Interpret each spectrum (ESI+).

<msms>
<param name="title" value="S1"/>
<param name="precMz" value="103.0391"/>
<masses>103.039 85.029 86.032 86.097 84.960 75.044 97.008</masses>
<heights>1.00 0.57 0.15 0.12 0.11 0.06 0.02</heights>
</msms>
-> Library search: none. Formula: undetermined. Losses from the precursor: H2O to 85.029, CO to 75.044. Small ions: 85.029 C4H5O2+, 75.044 C3H7O2+. Retention time: 6.9 min.

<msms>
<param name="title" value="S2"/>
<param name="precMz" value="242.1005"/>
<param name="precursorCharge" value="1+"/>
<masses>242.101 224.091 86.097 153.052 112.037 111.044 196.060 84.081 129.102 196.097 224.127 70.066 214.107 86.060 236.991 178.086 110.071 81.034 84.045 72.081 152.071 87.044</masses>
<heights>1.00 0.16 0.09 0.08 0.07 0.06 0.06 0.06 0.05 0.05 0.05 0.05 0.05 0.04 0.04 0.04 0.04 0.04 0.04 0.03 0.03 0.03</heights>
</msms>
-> The ion is C9H17NNaO5+. (p = 1.00). Retention time: 7.0 min.
Peaks: 242.101: C9H17NNaO5+ (precursor); 153.052: C6H10NaO3+; 152.071: C8H10NO2+; 112.037: C3H7NNaO2+; 111.044: C6H7O2+; 87.044: C4H7O2+; 86.097: C5H12N+; 86.060: C4H8NO+; 84.081: C5H10N+; 84.045: C4H6NO+; 81.034: C5H5O+; 72.081: C4H10N+; 70.066: C4H8N+

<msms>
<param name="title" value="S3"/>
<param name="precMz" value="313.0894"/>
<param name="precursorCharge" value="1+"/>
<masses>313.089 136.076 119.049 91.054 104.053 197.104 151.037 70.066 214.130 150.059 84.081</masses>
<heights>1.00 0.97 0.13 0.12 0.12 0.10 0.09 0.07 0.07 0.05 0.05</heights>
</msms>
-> Tentative composition C12H18NaO8+. Another ion of the same compound would help confirm this. Retention time: 7.1 min.

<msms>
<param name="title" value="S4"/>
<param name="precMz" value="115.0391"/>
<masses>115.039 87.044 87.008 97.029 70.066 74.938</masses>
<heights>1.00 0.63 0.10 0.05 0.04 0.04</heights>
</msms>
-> Likely formula C5H6O3 ([M+H]+, ion C5H7O3+). (p = 0.89). Retention time: 7.3 min.
Ranked candidates for C5H6O3 [M+H]+: 2,3-dihydro-1,4-dioxepin-5-one, O=C1C=COCCO1 0.10; 2H-pyran-4,5-diol, OC1=CCOC=C1O 0.03; other 0.87
Peaks: 115.039: C5H7O3+ (precursor); 97.029: C5H5O2+; 87.044: C4H7O2+; 87.008: C3H3O3+

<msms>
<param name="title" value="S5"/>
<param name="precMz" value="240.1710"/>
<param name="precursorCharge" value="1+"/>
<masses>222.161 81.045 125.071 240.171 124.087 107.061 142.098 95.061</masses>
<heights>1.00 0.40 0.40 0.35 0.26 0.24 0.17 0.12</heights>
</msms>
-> [M+H]+ of C12H21N3O2, probably CCCCCC(=O)NC(CO)Cc1cnc[nH]1. (p = 0.73). Retention time: 7.3 min.
Ranked candidates for C12H21N3O2 [M+H]+: CCCCCC(=O)NC(CO)Cc1cnc[nH]1 0.73; other 0.27
Peaks: 240.171: C12H22N3O2+ (precursor); 222.161: C12H20N3O+; 142.098: C6H12N3O+; 125.071: C6H9N2O+; 124.087: C6H10N3+; 107.061: C6H7N2+; 95.061: C5H7N2+; 81.045: C4H5N2+

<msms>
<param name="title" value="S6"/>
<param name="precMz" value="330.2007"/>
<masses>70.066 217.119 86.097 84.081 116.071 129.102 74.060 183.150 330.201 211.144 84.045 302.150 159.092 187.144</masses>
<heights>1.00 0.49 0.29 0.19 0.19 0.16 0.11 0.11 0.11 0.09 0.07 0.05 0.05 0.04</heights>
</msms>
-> Likely formula C15H27N3O5 ([M+H]+, ion C15H28N3O5+). (p = 0.72). Retention time: 7.4 min.
Ranked candidates for C15H27N3O5 [M+H]+: Ile-Pro-Thr, CCC(C)C(N)C(=O)N1CCCC1C(=O)NC(C(=O)O)C(C)O 0.07; Leu-Pro-Thr, CC(C)CC(N)C(=O)N1CCCC1C(=O)NC(C(=O)O)C(C)O 0.03; other 0.90
Peaks: 330.201: C15H28N3O5+ (precursor); 217.119: C9H17N2O4+; 211.144: C11H19N2O2+; 187.144: C9H19N2O2+; 183.150: C10H19N2O+; 159.092: C10H11N2+; 129.102: C6H13N2O+; 116.071: C5H10NO2+; 86.097: C5H12N+; 84.081: C5H10N+; 84.045: C4H6NO+; 74.060: C3H8NO+; 70.066: C4H8N+

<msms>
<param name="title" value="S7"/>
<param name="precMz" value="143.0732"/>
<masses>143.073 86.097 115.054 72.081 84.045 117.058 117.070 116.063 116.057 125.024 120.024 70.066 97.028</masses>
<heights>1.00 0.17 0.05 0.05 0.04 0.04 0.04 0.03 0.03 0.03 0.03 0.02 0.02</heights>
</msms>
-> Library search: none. Formula: undetermined. Losses from the precursor: HCN to 116.063. Small ions: 115.054 C9H7+. Retention time: 7.5 min.

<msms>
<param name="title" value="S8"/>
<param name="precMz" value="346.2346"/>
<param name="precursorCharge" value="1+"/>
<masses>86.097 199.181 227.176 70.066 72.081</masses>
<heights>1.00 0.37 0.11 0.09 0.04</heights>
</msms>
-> [M+H]+ of C16H31N3O5; a weak lead is Leu-Leu-Thr, CC(C)CC(N)C(=O)NC(CC(C)C)C(=O)NC(C(=O)O)C(C)O or something close to it. Class: Polypeptides. (p = 0.51). Retention time: 7.5 min.
Peaks: 227.176: C12H23N2O2+; 199.181: C11H23N2O+; 86.097: C5H12N+; 72.081: C4H10N+; 70.066: C4H8N+

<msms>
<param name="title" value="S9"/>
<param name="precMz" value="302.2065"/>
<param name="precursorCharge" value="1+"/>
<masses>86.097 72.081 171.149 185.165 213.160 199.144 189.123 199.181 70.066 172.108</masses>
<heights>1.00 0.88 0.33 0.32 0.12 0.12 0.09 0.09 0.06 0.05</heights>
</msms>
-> [M+H]+ of C14H27N3O4; a weak lead is Ile-Val-Ala, CCC(C)C(N)C(=O)NC(C(=O)NC(C)C(=O)O)C(C)C or something close to it. (p = 0.51). Retention time: 7.5 min.
Ranked candidates for C14H27N3O4 [M+H]+: Ile-Val-Ala, CCC(C)C(N)C(=O)NC(C(=O)NC(C)C(=O)O)C(C)C 0.14; Val-Ile-Ala, CCC(C)C(NC(=O)C(N)C(C)C)C(=O)NC(C)C(=O)O 0.04; Leu-Val-Ala, CC(C)CC(N)C(=O)NC(C(=O)NC(C)C(=O)O)C(C)C 0.03; other 0.79
Peaks: 213.160: C11H21N2O2+; 199.181: C11H23N2O+; 199.144: C10H19N2O2+; 189.123: C8H17N2O3+; 185.165: C10H21N2O+; 172.108: C7H14N3O2+; 171.149: C9H19N2O+; 86.097: C5H12N+; 72.081: C4H10N+; 70.066: C4H8N+

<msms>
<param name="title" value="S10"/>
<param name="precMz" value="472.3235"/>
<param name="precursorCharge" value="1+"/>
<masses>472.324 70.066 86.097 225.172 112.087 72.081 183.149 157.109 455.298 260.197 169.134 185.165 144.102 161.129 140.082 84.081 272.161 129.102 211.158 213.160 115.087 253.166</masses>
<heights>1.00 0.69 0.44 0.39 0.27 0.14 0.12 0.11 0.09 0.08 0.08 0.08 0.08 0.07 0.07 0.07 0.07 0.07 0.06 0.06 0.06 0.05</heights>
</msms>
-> Likely formula C21H41N7O5 ([M+H]+, ion C21H42N7O5+). (p = 0.82). Retention time: 7.6 min.
Peaks: 472.324: C21H42N7O5+ (precursor); 455.298: C21H39N6O5+; 272.161: C12H22N3O4+; 260.197: C12H26N3O3+; 253.166: C12H21N4O2+; 225.172: C11H21N4O+; 213.160: C11H21N2O2+; 185.165: C10H21N2O+; 183.149: C10H19N2O+; 169.134: C9H17N2O+; 161.129: C7H17N2O2+; 157.109: C6H13N4O+; 144.102: C7H14NO2+; 140.082: C6H10N3O+; 129.102: C6H13N2O+; 115.087: C5H11N2O+; 112.087: C5H10N3+; 86.097: C5H12N+; 84.081: C5H10N+; 72.081: C4H10N+; 70.066: C4H8N+

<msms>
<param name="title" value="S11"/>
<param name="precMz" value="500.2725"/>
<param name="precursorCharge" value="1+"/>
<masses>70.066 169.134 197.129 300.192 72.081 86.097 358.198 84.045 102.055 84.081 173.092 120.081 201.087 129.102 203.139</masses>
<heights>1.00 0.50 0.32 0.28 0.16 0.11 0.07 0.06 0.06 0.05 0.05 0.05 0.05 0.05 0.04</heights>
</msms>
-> Likely formula C22H37N5O8 ([M+H]+, ion C22H38N5O8+). Class: Polypeptides. (p = 0.78). Retention time: 7.7 min.
Peaks: 358.198: C16H28N3O6+; 300.192: C14H26N3O4+; 203.139: C9H19N2O3+; 201.087: C8H13N2O4+; 197.129: C10H17N2O2+; 173.092: C7H13N2O3+; 169.134: C9H17N2O+; 129.102: C6H13N2O+; 120.081: C8H10N+; 102.055: C4H8NO2+; 86.097: C5H12N+; 84.081: C5H10N+; 84.045: C4H6NO+; 72.081: C4H10N+; 70.066: C4H8N+

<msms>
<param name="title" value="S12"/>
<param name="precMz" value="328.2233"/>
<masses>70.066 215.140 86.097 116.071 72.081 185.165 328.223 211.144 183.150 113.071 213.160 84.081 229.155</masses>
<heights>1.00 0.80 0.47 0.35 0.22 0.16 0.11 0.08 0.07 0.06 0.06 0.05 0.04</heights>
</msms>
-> [M+H]+ of C16H29N3O4; a weak lead is CCC(C)C(NC(=O)C1CCCN1C(=O)C(N)C(C)C)C(=O)O or something close to it. (p = 0.52). Retention time: 7.7 min.
Ranked candidates for C16H29N3O4 [M+H]+: Ile-Pro-Val, CCC(C)C(N)C(=O)N1CCCC1C(=O)NC(C(=O)O)C(C)C 0.28; Leu-Pro-Val, CC(C)CC(N)C(=O)N1CCCC1C(=O)NC(C(=O)O)C(C)C 0.10; CCC(C)C(NC(=O)C1CCCN1C(=O)C(N)C(C)C)C(=O)O 0.03; other 0.59
Peaks: 328.223: C16H30N3O4+ (precursor); 229.155: C11H21N2O3+; 215.140: C10H19N2O3+; 213.160: C11H21N2O2+; 211.144: C11H19N2O2+; 185.165: C10H21N2O+; 183.150: C10H19N2O+; 116.071: C5H10NO2+; 113.071: C5H9N2O+; 86.097: C5H12N+; 84.081: C5H10N+; 72.081: C4H10N+; 70.066: C4H8N+

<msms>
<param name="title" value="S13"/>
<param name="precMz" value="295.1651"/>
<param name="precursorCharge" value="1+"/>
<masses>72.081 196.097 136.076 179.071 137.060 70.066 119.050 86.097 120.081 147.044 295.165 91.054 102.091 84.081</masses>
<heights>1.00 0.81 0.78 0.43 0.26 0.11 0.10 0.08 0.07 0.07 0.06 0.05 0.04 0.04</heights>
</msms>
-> [M+H]+ of C15H22N2O4; a weak lead is COC(=O)C(Cc1ccc(O)cc1)NC(=O)C(N)C(C)C or something close to it. (p = 0.54). Retention time: 7.8 min.
Ranked candidates for C15H22N2O4 [M+H]+: COC(=O)C(Cc1ccc(O)cc1)NC(=O)C(N)C(C)C 0.54; other 0.46
Peaks: 295.165: C15H23N2O4+ (precursor); 196.097: C10H14NO3+; 179.071: C10H11O3+; 147.044: C9H7O2+; 137.060: C8H9O2+; 136.076: C8H10NO+; 120.081: C8H10N+; 119.050: C8H7O+; 102.091: C5H12NO+; 91.054: C7H7+; 86.097: C5H12N+; 84.081: C5H10N+; 72.081: C4H10N+; 70.066: C4H8N+

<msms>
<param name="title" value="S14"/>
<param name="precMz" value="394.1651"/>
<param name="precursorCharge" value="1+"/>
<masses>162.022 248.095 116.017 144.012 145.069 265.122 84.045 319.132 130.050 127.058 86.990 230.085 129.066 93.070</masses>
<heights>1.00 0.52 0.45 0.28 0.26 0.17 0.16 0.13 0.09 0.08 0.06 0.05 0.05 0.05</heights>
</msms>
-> [M+H]+ of C15H27N3O7S; a weak lead is CCCC(O)CSCC(NC(=O)CCC(N)C(=O)O)C(=O)NCC(=O)O or something close to it. Class: Carboxylic acids and derivatives. (p = 0.52). Retention time: 7.9 min.
Ranked candidates for C15H27N3O7S [M+H]+: NC(CCC(=O)NC(CSCCCCCO)C(=O)NCC(=O)O)C(=O)O 0.09; CC(C)(CCO)SCC(NC(=O)CCC(N)C(=O)O)C(=O)NCC(=O)O 0.09; CCCC(O)CSCC(NC(=O)CCC(N)C(=O)O)C(=O)NCC(=O)O 0.05; other 0.77
Peaks: 319.132: C13H23N2O5S+; 265.122: C10H21N2O4S+; 248.095: C10H18NO4S+; 230.085: C10H16NO3S+; 162.022: C5H8NO3S+; 145.069: C7H13OS+; 144.012: C5H6NO2S+; 130.050: C5H8NO3+; 129.066: C5H9N2O2+; 127.058: C7H11S+; 116.017: C4H6NOS+; 93.070: C7H9+; 86.990: C3H3OS+; 84.045: C4H6NO+

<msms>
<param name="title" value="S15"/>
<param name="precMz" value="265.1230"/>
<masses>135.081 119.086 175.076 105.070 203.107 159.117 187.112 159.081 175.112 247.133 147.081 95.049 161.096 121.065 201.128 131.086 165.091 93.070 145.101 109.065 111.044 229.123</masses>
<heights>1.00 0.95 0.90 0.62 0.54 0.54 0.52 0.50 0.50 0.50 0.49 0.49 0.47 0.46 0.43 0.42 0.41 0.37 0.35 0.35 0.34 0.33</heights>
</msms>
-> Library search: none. Candidate ion formulas, none certain: C18H17O2+ (95% of fragment height). Under C18H17O2+: fragment formulas: 175.076 C11H11O2+, 165.091 C10H13O2+, 161.096 C11H13O+, 159.081 C11H11O+, 147.081 C10H11O+, 145.101 C11H13+, 135.081 C9H11O+, 131.086 C10H11+, 121.065 C8H9O+, 119.086 C9H11+, 111.044 C6H7O2+, 109.065 C7H9O+, 105.070 C8H9+, 95.049 C6H7O+, 93.070 C7H9+. Retention time: 7.9 min.

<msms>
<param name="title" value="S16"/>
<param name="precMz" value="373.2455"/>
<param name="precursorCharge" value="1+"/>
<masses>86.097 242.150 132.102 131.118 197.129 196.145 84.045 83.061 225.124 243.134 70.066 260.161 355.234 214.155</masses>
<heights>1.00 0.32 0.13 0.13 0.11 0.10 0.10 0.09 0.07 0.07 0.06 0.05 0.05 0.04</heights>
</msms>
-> [M+H]+ of C17H32N4O5; a weak lead is Gln-Leu-Ile, CCC(C)C(NC(=O)C(CC(C)C)NC(=O)C(N)CCC(N)=O)C(=O)O or something close to it. Class: Carboxylic acids and derivatives. (p = 0.51). Retention time: 8.0 min.
Peaks: 355.234: C17H31N4O4+; 260.161: C11H22N3O4+; 243.134: C11H19N2O4+; 242.150: C11H20N3O3+; 225.124: C11H17N2O3+; 214.155: C10H20N3O2+; 197.129: C10H17N2O2+; 196.145: C10H18N3O+; 132.102: C6H14NO2+; 131.118: C6H15N2O+; 86.097: C5H12N+; 84.045: C4H6NO+; 83.061: C4H7N2+; 70.066: C4H8N+

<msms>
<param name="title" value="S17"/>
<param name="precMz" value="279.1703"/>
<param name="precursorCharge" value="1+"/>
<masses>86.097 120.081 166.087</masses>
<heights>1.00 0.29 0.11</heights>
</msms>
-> [M+H]+ of C15H22N2O3; a weak lead is H-Leu-Phe-OH, CC(C)CC(N)C(=O)NC(Cc1ccccc1)C(=O)O or something close to it. (p = 0.53). Retention time: 8.1 min.
Ranked candidates for C15H22N2O3 [M+H]+: H-Leu-Phe-OH, CC(C)CC(N)C(=O)NC(Cc1ccccc1)C(=O)O 0.53; H-Ile-Phe, CCC(C)C(N)C(=O)NC(Cc1ccccc1)C(=O)O 0.06; other 0.41
Peaks: 166.087: C9H12NO2+; 120.081: C8H10N+; 86.097: C5H12N+

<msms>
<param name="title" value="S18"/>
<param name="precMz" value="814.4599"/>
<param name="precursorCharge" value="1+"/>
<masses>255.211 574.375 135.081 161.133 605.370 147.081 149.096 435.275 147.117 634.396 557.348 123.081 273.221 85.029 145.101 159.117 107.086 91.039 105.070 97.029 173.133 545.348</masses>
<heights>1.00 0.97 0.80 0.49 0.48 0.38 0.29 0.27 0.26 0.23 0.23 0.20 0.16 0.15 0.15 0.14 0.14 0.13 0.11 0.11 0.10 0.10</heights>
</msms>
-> Tentative composition C41H68NO15+. A better scan would help confirm this. (p = 0.83). Retention time: 8.1 min.
Peaks: 634.396: C35H56NO9+; 605.370: C34H53O9+; 574.375: C33H52NO7+; 557.348: C33H49O7+; 545.348: C32H49O7+; 435.275: C25H39O6+; 273.221: C19H29O+; 255.211: C19H27+; 173.133: C13H17+; 161.133: C12H17+; 159.117: C12H15+; 149.096: C10H13O+; 147.117: C11H15+; 147.081: C10H11O+; 145.101: C11H13+; 135.081: C9H11O+; 123.081: C8H11O+; 107.086: C8H11+; 105.070: C8H9+; 97.029: C5H5O2+; 91.039: C3H7O3+; 85.029: C4H5O2+

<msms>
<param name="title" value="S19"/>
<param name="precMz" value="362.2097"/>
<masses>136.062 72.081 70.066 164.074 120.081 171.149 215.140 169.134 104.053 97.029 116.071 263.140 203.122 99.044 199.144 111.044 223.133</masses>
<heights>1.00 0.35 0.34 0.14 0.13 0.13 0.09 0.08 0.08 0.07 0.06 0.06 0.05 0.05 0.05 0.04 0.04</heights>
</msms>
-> Tentative composition C19H28N3O4+. A better scan would help confirm this. Retention time: 8.1 min.

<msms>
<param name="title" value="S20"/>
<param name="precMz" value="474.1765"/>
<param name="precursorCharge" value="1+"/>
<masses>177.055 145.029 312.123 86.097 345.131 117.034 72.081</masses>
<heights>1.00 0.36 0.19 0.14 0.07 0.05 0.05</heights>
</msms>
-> Likely formula C24H27NO9 ([M+H]+, ion C24H28NO9+). (p = 0.79). Retention time: 8.1 min.
Peaks: 312.123: C18H18NO4+; 177.055: C10H9O3+; 145.029: C9H5O2+; 117.034: C8H5O+; 86.097: C5H12N+; 72.081: C4H10N+

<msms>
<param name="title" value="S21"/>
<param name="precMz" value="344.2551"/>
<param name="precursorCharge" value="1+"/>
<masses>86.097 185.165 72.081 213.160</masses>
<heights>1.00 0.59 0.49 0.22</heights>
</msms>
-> [M+H]+ of C17H33N3O4; a weak lead is Val-Leu-Ile, CCC(C)C(NC(=O)C(CC(C)C)NC(=O)C(N)C(C)C)C(=O)O or something close to it. Class: Polypeptides. (p = 0.52). Retention time: 8.2 min.
Ranked candidates for C17H33N3O4 [M+H]+: Val-Ile-Ile, CCC(C)C(NC(=O)C(NC(=O)C(N)C(C)C)C(C)CC)C(=O)O 0.06; Val-Ile-Leu, CCC(C)C(NC(=O)C(N)C(C)C)C(=O)NC(CC(C)C)C(=O)O 0.04; Val-Leu-Ile, CCC(C)C(NC(=O)C(CC(C)C)NC(=O)C(N)C(C)C)C(=O)O 0.03; other 0.87
Peaks: 213.160: C11H21N2O2+; 185.165: C10H21N2O+; 86.097: C5H12N+; 72.081: C4H10N+

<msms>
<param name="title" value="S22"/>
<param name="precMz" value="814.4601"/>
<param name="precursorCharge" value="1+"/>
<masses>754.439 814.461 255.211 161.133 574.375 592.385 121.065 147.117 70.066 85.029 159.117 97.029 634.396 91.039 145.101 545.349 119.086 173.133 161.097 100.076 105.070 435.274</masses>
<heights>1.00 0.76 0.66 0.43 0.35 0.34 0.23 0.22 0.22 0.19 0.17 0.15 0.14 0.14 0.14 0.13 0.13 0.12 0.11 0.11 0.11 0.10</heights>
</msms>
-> Likely formula C41H67NO15 ([M+H]+, ion C41H68NO15+). (p = 0.75). Retention time: 8.2 min.
Peaks: 814.461: C41H68NO15+ (precursor); 754.439: C39H64NO13+; 634.396: C35H56NO9+; 592.385: C33H54NO8+; 574.375: C33H52NO7+; 545.349: C32H49O7+; 435.274: C25H39O6+; 255.211: C19H27+; 173.133: C13H17+; 161.133: C12H17+; 161.097: C11H13O+; 159.117: C12H15+; 147.117: C11H15+; 145.101: C11H13+; 121.065: C8H9O+; 119.086: C9H11+; 105.070: C8H9+; 100.076: C5H10NO+; 97.029: C5H5O2+; 91.039: C3H7O3+; 85.029: C4H5O2+; 70.066: C4H8N+

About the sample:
Organism or sample type: Solanum lycopersicum
Acquired on: Q Exactive
Method: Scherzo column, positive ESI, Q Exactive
Extract: methanol-water (1:1)
Material: Skin
Project: Tomato Endophyte Positive Mode
Keywords: Tomato, Endophyte
